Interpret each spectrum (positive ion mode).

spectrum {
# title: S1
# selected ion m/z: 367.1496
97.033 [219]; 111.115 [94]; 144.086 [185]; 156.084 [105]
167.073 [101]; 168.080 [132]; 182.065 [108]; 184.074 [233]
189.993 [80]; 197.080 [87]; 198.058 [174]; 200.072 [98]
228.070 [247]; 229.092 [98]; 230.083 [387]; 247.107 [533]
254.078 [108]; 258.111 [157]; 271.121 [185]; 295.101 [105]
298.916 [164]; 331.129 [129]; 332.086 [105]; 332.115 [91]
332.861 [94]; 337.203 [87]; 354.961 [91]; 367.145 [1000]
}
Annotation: Precursor loses 2 H2O to 331.129. Small ions: 111.115 C8H15+. tR 1.3 min.

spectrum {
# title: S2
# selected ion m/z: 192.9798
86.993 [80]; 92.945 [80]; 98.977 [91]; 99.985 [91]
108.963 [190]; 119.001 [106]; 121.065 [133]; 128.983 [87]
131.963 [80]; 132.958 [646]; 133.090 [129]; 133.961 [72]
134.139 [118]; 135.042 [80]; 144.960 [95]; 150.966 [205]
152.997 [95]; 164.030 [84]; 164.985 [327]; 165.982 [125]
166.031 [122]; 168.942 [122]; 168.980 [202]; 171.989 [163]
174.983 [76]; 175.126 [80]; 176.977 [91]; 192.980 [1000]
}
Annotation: Precursor loses CO to 164.985, C2H4O2 to 132.958. tR 1.5 min.

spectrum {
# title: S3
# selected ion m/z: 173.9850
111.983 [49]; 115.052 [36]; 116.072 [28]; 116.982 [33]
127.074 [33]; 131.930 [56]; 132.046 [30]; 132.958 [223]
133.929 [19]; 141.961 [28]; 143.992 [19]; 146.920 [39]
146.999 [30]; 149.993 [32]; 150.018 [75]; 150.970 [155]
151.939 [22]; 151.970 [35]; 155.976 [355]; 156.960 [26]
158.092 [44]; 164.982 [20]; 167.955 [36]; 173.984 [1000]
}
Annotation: Tentative composition C5H4NO4S+. tR 1.6 min.

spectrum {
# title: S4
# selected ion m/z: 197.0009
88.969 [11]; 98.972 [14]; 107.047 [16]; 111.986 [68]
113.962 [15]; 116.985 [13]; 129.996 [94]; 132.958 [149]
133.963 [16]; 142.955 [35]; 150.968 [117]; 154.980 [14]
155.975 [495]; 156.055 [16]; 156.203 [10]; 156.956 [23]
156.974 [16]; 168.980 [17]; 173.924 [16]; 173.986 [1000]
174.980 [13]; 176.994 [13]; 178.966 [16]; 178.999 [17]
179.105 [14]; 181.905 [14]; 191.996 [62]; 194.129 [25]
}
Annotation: Likely inorganic or metal-containing ion. Estimated probability 0.80. tR 1.3 min.

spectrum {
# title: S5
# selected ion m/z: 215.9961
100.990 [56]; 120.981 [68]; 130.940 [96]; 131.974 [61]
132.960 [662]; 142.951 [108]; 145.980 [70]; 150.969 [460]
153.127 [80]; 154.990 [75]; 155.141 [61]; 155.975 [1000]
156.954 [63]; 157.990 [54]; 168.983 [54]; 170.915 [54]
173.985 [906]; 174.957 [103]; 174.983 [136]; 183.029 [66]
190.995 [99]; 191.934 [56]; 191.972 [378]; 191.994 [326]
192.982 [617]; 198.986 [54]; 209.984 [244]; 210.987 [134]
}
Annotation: Likely inorganic or metal-containing ion. Estimated probability 0.80. tR 1.3 min.

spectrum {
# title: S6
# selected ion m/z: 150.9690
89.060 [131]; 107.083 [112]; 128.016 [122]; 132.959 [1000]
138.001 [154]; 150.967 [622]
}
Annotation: Precursor loses H2O to 132.959. Ranked ion formulas (unconfirmed): C3H3O5S+ 0.58. If right, neutral C3H2O5S, [M+H]+. tR 1.4 min.

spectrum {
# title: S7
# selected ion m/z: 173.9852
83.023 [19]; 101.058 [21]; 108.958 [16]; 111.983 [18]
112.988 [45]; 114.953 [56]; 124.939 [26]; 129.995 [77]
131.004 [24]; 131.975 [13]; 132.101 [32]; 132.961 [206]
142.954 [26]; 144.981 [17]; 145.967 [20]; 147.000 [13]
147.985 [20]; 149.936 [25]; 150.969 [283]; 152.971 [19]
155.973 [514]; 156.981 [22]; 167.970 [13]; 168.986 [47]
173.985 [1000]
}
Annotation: Likely inorganic or metal-containing ion. Estimated probability 0.80. tR 1.0 min.

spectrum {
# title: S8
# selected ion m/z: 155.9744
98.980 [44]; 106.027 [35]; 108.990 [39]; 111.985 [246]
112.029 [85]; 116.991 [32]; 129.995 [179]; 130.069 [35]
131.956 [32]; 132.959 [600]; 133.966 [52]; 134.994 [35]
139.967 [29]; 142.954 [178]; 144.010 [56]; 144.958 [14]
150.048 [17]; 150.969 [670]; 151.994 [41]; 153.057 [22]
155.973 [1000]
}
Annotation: Likely inorganic or metal-containing ion. Estimated probability 0.80. tR 1.3 min.

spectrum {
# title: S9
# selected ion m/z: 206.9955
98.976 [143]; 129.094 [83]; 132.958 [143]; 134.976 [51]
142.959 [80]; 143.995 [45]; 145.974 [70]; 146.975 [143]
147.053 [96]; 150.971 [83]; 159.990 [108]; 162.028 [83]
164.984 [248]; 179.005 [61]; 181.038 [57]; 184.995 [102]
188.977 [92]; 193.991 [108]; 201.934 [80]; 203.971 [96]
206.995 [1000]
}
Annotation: Precursor loses C2H2O to 164.984, C2H4O2 to 146.975. tR 1.5 min.

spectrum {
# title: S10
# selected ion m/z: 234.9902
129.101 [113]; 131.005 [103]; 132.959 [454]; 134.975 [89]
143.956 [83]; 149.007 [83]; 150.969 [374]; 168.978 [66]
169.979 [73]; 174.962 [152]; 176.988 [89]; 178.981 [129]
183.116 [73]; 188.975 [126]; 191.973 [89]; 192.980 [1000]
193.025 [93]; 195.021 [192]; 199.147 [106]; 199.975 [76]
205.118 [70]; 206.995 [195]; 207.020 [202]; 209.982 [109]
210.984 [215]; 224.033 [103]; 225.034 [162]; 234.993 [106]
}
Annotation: Precursor loses CO to 206.995, C2H2O to 192.980. Ranked ion formulas (unconfirmed): C7H7O7S+ 0.12. tR 1.4 min.

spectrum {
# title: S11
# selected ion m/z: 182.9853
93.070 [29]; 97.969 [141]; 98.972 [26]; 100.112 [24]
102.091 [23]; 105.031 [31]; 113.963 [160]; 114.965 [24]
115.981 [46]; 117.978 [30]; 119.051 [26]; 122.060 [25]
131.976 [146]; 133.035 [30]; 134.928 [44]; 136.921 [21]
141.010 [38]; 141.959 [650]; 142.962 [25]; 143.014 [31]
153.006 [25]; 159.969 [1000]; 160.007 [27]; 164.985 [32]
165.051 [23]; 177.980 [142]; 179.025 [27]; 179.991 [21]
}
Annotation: Likely inorganic or metal-containing ion. Estimated probability 0.80. tR 1.5 min.

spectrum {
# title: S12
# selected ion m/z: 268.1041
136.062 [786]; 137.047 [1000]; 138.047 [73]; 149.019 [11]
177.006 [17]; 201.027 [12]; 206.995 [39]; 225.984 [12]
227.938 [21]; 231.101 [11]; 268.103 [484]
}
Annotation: Tentatively Adenosine, Nc1ncnc2c1ncn2C1OC(CO)C(O)C1O (C10H13N5O4, [M+H]+). Class: Purine nucleosides. Estimated probability 0.59. tR 1.1 min.
Structure candidates for C10H13N5O4 [M+H]+, most likely first: Adenosine, Nc1ncnc2c1ncn2C1OC(CO)C(O)C1O: 0.59 | NC1(n2cnc3c(=O)[nH]cnc32)OC(CO)CC1O: 0.03 | Nc1nncc2c1ncn2C1OC(CO)C(O)C1O: 0.03 | 2-(6-aminopurin-9-yl)-5-methoxyoxolane-3,4-diol, COC1OC(n2cnc3c(N)ncnc32)C(O)C1O: 0.03 | something else: 0.32
Peaks: 136.062 C5H6N5+ | 137.047 C7H7NO2+• | 268.103 C10H14N5O4+ precursor

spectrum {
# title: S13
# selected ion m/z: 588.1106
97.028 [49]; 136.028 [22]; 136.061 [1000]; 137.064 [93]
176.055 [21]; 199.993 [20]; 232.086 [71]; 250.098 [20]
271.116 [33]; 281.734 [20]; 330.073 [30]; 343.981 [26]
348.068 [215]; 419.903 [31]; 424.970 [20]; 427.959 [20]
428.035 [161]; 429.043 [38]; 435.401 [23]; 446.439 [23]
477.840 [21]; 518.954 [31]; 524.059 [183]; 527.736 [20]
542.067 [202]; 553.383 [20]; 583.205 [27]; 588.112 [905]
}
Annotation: Likely CCOC1OC(COP(=O)(O)OP(=O)(O)OCC2OC(n3cnc4c(N)ncnc43)C(O)C2O)C(O)C1O or a close isomer (C17H27N5O14P2, [M+H]+). Class: Purine nucleotides. Estimated probability 0.71. tR 1.5 min.
Structure candidates for C17H27N5O14P2 [M+H]+, most likely first: CCOC1OC(COP(=O)(O)OP(=O)(O)OCC2OC(n3cnc4c(N)ncnc43)C(O)C2O)C(O)C1O: 0.71 | something else: 0.29
Peaks: 97.028 C5H5O2+ | 136.061 C5H6N5+ | 524.059 C15H20N5O12P2+ | 542.067 C15H22N5O13P2+ | 588.112 C17H28N5O14P2+ precursor

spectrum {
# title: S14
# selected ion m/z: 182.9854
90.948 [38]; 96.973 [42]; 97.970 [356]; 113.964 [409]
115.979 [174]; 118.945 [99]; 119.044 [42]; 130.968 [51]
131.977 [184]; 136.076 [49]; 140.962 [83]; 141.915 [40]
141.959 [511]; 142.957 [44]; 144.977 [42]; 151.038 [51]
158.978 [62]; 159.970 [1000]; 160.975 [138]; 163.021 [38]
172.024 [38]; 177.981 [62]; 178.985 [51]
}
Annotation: Likely inorganic or metal-containing ion. Estimated probability 0.80. tR 1.1 min.

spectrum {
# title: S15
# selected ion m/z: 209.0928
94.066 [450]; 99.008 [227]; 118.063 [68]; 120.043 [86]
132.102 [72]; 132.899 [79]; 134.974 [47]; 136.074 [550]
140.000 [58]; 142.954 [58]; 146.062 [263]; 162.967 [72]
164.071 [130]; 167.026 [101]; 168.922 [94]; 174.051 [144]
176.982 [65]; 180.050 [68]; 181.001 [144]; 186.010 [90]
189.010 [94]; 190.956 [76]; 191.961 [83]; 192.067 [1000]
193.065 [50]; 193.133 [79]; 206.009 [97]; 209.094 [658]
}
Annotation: Precursor loses NH3 to 192.067, CH3NO to 164.071. Small ions: 132.102 C6H14NO2+, 99.008 C4H3O3+. tR 1.1 min.

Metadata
Sample origin: Mus musculus
Instrument: maXis
Run details: health: autism spectrum disorder model
Study: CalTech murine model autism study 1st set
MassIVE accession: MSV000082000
